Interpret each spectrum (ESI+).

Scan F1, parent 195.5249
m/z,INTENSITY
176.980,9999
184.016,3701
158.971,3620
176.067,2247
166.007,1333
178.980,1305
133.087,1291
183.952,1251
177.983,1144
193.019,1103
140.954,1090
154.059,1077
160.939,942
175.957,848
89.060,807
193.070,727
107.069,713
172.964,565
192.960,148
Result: No confident formula. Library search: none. Eluted at 119 s.

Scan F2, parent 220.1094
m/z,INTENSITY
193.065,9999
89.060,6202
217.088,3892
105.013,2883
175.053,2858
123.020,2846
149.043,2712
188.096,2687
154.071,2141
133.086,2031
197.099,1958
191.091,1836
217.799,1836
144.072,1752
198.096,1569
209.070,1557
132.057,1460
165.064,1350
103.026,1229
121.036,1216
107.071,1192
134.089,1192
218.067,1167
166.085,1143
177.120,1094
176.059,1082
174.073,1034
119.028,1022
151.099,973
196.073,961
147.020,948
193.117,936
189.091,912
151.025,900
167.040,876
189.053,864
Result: Neutral losses: C2H7N to 175.053. Fragments with one fitting formula: 89.060 C4H9O2+. Possible markers: 89.060 (polyethylene glycol unit). No confident formula. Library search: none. Eluted at 154 s.

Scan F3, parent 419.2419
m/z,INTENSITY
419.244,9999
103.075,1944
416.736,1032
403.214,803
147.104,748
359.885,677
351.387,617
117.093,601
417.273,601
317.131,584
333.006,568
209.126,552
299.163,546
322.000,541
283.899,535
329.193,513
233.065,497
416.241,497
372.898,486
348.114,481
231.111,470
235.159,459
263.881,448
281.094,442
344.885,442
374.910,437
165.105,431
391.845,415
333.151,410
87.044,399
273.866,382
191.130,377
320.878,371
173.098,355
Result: Fragments with one fitting formula: 117.093 C6H13O2+, 87.044 C4H7O2+. No confident formula. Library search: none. Eluted at 253 s.

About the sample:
Source: Homo sapiens
Instrument: maXis
Extract: ethanol-water 1:1
Clinical group: healthy
Method: C18 reverse phase, ESI positive, maXis
Material: facial skin swab
Data set: Shiseido skin samples
